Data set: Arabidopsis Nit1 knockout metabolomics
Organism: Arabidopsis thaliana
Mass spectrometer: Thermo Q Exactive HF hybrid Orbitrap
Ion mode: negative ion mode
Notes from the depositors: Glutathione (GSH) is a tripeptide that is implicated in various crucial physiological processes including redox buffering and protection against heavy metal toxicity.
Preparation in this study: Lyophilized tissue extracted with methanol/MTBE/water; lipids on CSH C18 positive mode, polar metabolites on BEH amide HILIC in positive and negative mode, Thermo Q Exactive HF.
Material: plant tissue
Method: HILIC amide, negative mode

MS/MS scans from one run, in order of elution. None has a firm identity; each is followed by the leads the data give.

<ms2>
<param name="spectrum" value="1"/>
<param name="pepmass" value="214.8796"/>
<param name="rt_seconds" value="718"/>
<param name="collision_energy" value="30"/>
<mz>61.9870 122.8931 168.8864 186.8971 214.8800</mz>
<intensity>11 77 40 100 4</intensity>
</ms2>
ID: Reads as inorganic or metal-containing ion. Estimated probability 0.80.

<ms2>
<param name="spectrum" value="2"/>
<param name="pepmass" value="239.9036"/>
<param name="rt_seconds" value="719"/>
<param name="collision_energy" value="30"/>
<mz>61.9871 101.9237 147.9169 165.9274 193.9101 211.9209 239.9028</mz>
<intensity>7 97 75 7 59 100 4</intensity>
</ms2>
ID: Reads as inorganic or metal-containing ion. Estimated probability 0.80.

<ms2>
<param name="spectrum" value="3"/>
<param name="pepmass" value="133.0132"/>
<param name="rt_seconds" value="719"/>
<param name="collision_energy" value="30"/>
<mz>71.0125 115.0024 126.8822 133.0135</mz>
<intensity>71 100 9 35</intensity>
<assignment>"C3H3O2- (loss of CH2O3)" "C4H3O4- (loss of H2O)" "" "C4H5O5- precursor"</assignment>
</ms2>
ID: Best ion formula, uncertain: C4H5O5-. Estimated probability 0.66.

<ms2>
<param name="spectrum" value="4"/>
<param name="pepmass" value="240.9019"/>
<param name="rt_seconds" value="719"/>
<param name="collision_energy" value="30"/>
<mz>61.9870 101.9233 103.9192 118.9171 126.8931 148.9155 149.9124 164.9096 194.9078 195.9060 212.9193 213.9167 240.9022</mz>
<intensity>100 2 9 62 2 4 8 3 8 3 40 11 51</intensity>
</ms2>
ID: Reads as inorganic or metal-containing ion. Estimated probability 0.80.

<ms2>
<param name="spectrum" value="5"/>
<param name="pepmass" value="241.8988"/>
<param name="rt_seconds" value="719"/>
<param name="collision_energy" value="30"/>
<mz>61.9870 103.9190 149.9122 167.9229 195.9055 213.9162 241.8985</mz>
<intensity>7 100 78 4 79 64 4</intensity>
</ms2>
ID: Reads as inorganic or metal-containing ion. Estimated probability 0.80.

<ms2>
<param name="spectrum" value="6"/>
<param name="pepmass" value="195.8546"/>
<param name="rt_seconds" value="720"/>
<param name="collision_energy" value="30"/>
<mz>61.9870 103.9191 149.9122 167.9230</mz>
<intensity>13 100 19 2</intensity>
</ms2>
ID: Reads as inorganic or metal-containing ion. Estimated probability 0.80. The spectrum may be mixed.

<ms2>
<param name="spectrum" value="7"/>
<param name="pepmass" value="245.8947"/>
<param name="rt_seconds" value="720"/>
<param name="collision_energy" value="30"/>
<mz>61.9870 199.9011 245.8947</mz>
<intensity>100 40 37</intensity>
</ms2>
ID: Reads as inorganic or metal-containing ion. Estimated probability 0.65.

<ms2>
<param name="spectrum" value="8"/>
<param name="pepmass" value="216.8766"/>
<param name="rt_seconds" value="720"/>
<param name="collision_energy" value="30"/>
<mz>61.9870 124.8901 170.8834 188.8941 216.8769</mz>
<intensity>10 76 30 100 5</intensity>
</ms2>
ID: Reads as inorganic or metal-containing ion. Estimated probability 0.80.

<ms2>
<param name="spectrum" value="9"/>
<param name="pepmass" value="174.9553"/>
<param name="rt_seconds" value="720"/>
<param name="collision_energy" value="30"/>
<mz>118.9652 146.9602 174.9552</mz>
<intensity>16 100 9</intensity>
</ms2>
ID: Reads as inorganic or metal-containing ion. Estimated probability 0.80.

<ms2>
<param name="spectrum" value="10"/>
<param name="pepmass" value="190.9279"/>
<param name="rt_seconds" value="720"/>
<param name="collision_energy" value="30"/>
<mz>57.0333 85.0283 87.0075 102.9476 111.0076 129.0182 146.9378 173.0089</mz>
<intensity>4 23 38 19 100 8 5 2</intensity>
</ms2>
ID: Reads as inorganic or metal-containing ion. Estimated probability 0.80. The spectrum may be mixed.

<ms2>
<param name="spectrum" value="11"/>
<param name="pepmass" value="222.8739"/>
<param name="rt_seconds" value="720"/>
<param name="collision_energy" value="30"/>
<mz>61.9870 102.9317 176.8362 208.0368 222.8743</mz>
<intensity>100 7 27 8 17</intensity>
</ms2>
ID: Reads as inorganic or metal-containing ion. Estimated probability 0.80.

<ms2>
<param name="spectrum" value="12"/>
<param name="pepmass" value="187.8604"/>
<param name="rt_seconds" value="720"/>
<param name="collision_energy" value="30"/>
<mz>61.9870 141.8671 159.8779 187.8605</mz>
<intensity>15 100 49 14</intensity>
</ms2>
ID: Reads as inorganic or metal-containing ion. Estimated probability 0.80.

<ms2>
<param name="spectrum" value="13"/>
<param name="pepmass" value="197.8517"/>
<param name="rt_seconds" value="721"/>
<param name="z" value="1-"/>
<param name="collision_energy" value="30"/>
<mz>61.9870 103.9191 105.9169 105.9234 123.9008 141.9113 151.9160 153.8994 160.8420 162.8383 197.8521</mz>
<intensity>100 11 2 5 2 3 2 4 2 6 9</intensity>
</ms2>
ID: Reads as inorganic or metal-containing ion. Estimated probability 0.80.

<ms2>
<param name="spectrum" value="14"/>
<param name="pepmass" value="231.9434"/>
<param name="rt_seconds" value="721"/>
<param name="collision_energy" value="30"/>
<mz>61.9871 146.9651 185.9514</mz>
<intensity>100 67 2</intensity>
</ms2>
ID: Probably not a sample metabolite as such: salt cluster ion, N3O9Na2-. Estimated probability 0.97.

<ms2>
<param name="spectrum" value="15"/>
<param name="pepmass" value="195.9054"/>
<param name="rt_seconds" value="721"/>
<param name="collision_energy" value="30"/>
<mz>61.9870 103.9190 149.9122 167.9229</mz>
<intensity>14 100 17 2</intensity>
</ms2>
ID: Reads as inorganic or metal-containing ion. Estimated probability 0.80.

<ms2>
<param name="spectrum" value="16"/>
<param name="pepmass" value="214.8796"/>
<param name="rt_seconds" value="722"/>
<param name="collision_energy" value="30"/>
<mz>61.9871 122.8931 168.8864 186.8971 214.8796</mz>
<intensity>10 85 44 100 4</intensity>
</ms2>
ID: Reads as inorganic or metal-containing ion. Estimated probability 0.80.

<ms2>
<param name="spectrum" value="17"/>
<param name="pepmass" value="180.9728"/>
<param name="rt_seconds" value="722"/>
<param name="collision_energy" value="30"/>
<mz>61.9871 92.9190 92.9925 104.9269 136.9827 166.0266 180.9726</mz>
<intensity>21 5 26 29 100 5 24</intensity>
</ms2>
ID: Reads as inorganic or metal-containing ion. Estimated probability 0.80.

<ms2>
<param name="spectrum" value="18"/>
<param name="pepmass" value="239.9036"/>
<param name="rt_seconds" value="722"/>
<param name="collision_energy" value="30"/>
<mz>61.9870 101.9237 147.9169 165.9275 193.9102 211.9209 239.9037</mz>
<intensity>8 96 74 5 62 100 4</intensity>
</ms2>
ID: Reads as inorganic or metal-containing ion. Estimated probability 0.80.

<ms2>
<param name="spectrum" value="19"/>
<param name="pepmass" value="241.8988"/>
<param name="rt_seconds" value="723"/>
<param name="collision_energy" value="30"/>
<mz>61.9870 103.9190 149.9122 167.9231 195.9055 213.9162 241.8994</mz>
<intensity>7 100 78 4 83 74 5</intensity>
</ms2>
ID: Reads as inorganic or metal-containing ion. Estimated probability 0.80.

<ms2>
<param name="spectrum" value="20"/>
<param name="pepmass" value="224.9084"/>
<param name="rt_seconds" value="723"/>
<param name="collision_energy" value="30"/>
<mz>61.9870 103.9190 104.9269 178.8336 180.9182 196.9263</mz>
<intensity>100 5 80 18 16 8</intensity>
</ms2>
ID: Reads as inorganic or metal-containing ion. Estimated probability 0.80.

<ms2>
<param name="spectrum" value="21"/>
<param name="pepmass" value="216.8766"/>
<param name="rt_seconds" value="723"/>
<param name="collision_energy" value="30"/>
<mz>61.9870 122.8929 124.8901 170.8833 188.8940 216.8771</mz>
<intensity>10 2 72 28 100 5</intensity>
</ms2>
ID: Reads as inorganic or metal-containing ion. Estimated probability 0.80.

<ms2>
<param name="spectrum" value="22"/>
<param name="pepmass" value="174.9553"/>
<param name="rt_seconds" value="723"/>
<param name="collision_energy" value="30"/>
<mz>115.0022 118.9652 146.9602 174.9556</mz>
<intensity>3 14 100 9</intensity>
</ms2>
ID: Reads as inorganic or metal-containing ion. Estimated probability 0.80.

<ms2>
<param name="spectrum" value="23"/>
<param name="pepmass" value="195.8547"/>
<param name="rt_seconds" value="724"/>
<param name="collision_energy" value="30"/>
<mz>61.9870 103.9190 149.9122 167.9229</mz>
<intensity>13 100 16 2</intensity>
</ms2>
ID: Reads as inorganic or metal-containing ion. Estimated probability 0.80. The spectrum may be mixed.

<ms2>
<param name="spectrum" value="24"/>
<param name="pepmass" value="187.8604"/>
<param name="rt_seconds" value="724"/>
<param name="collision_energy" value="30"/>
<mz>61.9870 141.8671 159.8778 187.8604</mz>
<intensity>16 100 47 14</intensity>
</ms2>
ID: Reads as inorganic or metal-containing ion. Estimated probability 0.80.

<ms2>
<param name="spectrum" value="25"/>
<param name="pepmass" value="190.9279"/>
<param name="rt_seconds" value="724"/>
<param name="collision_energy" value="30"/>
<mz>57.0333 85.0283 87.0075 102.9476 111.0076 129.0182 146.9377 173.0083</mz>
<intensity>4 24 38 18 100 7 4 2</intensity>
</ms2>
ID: Reads as inorganic or metal-containing ion. Estimated probability 0.80. The spectrum may be mixed.

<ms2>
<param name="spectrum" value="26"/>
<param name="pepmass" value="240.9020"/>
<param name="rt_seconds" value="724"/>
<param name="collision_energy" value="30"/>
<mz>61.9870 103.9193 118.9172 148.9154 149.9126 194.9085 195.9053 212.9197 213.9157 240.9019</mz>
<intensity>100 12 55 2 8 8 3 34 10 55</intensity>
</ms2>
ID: Reads as inorganic or metal-containing ion. Estimated probability 0.80.

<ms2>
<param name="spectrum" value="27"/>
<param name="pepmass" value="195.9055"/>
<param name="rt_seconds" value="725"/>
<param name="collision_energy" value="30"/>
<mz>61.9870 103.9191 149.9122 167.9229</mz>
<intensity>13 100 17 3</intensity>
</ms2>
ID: Reads as inorganic or metal-containing ion. Estimated probability 0.80.

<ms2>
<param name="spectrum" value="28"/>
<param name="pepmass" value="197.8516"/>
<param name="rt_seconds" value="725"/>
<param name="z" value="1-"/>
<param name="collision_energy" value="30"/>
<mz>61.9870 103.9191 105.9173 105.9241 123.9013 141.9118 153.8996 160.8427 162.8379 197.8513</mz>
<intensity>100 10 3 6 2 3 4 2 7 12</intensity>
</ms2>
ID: Reads as inorganic or metal-containing ion. Estimated probability 0.80.

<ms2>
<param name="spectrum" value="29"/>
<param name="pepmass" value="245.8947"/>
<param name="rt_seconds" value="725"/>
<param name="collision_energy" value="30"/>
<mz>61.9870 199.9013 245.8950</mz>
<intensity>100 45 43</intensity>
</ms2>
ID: Reads as inorganic or metal-containing ion. This scan alone may not settle the call. Estimated probability 0.77.
